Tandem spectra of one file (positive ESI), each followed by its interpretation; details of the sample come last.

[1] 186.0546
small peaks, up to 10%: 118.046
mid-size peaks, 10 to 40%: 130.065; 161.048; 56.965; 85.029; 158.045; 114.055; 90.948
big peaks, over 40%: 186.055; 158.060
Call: The ion is C11H8NO2+. RT 56 s.

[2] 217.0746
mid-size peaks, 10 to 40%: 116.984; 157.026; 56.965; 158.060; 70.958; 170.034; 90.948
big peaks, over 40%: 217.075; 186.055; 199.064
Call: Probably not a sample metabolite as such: calcium adduct ion, CaC9H16NONa+. Confidence 0.58. RT 52 s.

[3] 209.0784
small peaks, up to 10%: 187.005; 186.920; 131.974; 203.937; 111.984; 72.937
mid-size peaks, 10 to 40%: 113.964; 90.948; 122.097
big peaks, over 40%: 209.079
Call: The ion is C9H14NaO4+. This ion alone may not settle the call. RT 42 s.

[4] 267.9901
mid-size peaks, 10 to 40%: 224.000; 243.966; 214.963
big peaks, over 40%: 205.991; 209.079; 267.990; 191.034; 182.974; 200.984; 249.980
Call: Probably not a sample metabolite as such: iron adduct ion, FeC9H10NO5+. Confidence 0.82. RT 43 s.

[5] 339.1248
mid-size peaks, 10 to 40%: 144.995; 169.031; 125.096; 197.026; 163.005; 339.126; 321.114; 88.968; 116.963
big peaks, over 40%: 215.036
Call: Probably not a sample metabolite as such: iron adduct ion, FeC16H27O4+. Confidence 0.82. RT 52 s.

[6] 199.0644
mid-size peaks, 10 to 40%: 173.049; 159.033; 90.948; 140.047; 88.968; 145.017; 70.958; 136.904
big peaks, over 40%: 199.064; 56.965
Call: Formula: undetermined. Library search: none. RT 51 s.

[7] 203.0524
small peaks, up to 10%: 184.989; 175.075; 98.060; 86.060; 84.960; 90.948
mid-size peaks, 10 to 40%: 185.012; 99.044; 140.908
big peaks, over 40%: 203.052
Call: Low-mass fragments fit 98.060 C5H8NO+. Formula: undetermined. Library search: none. RT 44 s.

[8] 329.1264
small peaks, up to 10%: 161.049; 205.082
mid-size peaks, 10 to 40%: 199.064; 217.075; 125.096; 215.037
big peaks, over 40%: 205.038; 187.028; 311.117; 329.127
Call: Mass differences fit H2O to 311.117. Low-mass fragments fit 125.096 C8H13O+. Formula: undetermined. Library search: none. RT 53 s.

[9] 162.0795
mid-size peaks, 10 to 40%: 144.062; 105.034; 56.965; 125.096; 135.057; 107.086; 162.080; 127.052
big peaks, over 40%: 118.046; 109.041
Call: Formula: undetermined. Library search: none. RT 53 s.

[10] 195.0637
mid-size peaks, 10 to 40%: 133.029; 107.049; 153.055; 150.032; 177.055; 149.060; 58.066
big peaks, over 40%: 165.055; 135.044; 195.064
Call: Likely formula C10H10O4 ([M+H]+, ion C10H11O4+). Confidence 0.80. RT 46 s.
Annotated peaks: 107.049: C7H7O+ (C3H4O3 lost); 133.029: C8H5O2+ (C2H6O2 lost); 135.044: C8H7O2+ (C2H4O2 lost); 149.060: C9H9O2+ (CH2O2 lost); 150.032: C8H6O3+•; 153.055: C8H9O3+ (C2H2O lost); 165.055: C9H9O3+ (CH2O lost); 177.055: C10H9O3+ (H2O lost); 195.064: C10H11O4+ (precursor)

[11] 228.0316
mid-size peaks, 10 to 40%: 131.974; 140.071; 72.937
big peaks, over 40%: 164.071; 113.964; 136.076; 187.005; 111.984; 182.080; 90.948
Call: Probably not a sample metabolite as such: iron adduct ion, FeC8H14NO3+. Confidence 0.81. RT 42 s.

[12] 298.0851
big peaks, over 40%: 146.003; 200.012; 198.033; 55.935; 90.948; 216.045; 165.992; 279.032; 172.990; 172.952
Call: Probably not a sample metabolite as such: iron adduct ion, FeC12H19N4Na+. Confidence 0.91. RT 52 s.

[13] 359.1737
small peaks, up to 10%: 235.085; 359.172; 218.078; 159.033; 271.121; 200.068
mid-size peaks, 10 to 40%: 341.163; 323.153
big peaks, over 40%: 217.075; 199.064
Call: Mass differences fit H2O to 341.163, 2 H2O to 323.153. Formula candidates: C14H33O6P2+, score 0.54; C15H27N4O4S+, score 0.09. The first would be C14H32O6P2 as [M+H]+. If C14H33O6P2+: peaks explained: 341.163 C14H31O5P2+, 323.153 C14H29O4P2+, 235.085 C6H21O5P2+, 217.075 C6H19O4P2+, 199.064 C6H17O3P2+, 159.033 C3H13O3P2+. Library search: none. RT 51 s.

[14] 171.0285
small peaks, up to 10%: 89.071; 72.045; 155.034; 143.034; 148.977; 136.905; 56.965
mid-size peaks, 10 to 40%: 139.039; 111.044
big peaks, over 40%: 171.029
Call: Likely formula C7H6O5 ([M+H]+, ion C7H7O5+). RT 58 s.

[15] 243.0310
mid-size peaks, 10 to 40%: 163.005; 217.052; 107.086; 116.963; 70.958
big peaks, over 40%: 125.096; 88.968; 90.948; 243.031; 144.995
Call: Probably not a sample metabolite as such: iron adduct ion, FeC9H15O4+. Confidence 0.90. RT 48 s.

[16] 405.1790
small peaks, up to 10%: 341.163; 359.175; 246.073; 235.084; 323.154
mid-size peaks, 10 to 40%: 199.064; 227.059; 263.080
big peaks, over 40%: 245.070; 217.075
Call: Formula candidates: C16H29N4O6S+, score 0.08. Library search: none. RT 51 s.

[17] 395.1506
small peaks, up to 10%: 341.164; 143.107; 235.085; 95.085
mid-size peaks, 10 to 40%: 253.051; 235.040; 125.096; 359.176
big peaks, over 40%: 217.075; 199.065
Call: Mass differences fit HCl to 359.176. Low-mass fragments fit 143.107 C8H15O2+, 125.096 C8H13O+, 95.085 C7H11+. Formula: undetermined. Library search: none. RT 54 s.

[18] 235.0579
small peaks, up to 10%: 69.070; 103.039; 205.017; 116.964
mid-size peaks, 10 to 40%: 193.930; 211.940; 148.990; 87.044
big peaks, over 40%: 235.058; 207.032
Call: Likely siloxane background ion. A better scan would help confirm this. Confidence 0.93. RT 45 s.

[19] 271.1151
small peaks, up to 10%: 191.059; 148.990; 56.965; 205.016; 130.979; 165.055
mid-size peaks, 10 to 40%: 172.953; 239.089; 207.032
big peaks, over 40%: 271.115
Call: Mass differences fit CH4O to 239.089. Formula: undetermined. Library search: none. RT 39 s.

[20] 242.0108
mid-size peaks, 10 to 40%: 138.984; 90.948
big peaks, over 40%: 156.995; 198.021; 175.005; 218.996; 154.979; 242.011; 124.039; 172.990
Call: Probably not a sample metabolite as such: iron adduct ion, FeC8H12NO4+. Confidence 0.91. RT 43 s.

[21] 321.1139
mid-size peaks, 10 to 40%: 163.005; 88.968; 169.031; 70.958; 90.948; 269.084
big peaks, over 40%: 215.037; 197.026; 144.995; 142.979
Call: Probably not a sample metabolite as such: iron adduct ion, FeC16H25O3+. Confidence 0.92. RT 51 s.

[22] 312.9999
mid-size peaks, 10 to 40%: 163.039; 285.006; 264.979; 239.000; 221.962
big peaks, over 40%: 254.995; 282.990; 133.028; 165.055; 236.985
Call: Likely metal adduct ion. Confidence 0.53. RT 46 s.

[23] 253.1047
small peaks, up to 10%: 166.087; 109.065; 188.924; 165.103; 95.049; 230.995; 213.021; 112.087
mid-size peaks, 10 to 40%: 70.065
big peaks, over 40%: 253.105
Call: Mass differences fit C2H8NO4P to 112.087. Low-mass fragments fit 109.065 C7H9O+, 95.049 C6H7O+, 70.065 C4H8N+. Formula: undetermined. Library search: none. RT 40 s.

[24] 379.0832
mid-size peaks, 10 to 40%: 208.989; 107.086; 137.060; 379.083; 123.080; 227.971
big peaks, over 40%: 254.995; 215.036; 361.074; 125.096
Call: Mass differences fit H2O to 361.074. Low-mass fragments fit 125.096 C8H13O+, 107.086 C8H11+. Formula: undetermined. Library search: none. RT 51 s.

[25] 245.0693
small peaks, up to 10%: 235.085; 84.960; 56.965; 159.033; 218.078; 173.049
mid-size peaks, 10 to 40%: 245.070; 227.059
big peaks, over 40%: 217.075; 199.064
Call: Likely metal adduct ion. Confidence 0.85. RT 49 s.

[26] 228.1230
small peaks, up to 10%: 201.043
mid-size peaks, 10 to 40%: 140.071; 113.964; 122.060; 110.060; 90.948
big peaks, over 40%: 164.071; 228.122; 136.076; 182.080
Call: Likely formula C11H17NO4 ([M+H]+, ion C11H18NO4+). Confidence 0.74. RT 41 s.
Annotated peaks: 110.060: C6H8NO+; 122.060: C7H8NO+; 136.076: C8H10NO+ (C3H8O3 lost); 140.071: C7H10NO2+ (C4H8O2 lost); 164.071: C9H10NO2+ (C2H8O2 lost); 182.080: C9H12NO3+ (C2H6O lost); 228.122: C11H18NO4+ (precursor)

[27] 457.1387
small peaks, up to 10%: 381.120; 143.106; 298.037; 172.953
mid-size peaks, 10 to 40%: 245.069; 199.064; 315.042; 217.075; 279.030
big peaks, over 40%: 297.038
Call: Formula candidates: C18H25N4O8S+, score 0.25. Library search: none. RT 50 s.

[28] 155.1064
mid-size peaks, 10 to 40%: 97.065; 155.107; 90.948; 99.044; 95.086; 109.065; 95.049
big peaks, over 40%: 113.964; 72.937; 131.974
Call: Likely formula C9H14O2 ([M+H]+, ion C9H15O2+). Some main peaks are unassigned, so the spectrum may be mixed. RT 55 s.

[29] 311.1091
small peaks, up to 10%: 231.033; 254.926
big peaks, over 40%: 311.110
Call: Tentative composition C14H16N4NaO3+. This ion alone may not settle the call. RT 39 s.

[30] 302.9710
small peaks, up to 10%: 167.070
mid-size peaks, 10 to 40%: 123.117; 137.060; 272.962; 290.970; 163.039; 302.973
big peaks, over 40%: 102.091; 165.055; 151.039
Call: Mass differences fit CH2O to 272.962. Low-mass fragments fit 102.091 C5H12NO+. Formula: undetermined. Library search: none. RT 47 s.

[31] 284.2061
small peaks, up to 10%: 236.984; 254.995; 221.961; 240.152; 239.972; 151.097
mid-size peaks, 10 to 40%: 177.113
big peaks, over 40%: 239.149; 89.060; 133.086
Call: [M+NH4]+ of C12H26O6; best candidate, uncertain: 3,6,9,12,15-Pentaoxaheptadecan-1-ol, CCOCCOCCOCCOCCOCCO. Class: Organooxygen compounds. Confidence 0.53. RT 48 s.
Annotated peaks: 89.060: C4H9O2+; 133.086: C6H13O3+; 239.149: C10H23O6+ (C2H7N lost)
Ranked candidates for C12H26O6 [M+NH4]+: 3,6,9,12,15-Pentaoxaheptadecan-1-ol, CCOCCOCCOCCOCCOCCO, p=53%; none of these, p=47%

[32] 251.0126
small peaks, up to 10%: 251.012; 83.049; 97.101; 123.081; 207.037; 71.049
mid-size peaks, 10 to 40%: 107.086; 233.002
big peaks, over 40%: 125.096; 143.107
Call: Mass differences fit H2O to 233.002. Formula: undetermined. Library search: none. RT 50 s.

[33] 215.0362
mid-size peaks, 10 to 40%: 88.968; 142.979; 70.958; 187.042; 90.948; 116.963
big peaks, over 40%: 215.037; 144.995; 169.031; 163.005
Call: Probably not a sample metabolite as such: iron adduct ion, FeC8H15O3+. Confidence 0.95. RT 53 s.

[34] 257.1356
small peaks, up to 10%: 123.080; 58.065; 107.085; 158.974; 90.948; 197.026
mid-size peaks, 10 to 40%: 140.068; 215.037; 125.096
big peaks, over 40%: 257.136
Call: Low-mass fragments fit 107.085 C8H11+, 58.065 C3H8N+. Formula: undetermined. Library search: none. RT 54 s.

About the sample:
Instrument: Q Exactive
Run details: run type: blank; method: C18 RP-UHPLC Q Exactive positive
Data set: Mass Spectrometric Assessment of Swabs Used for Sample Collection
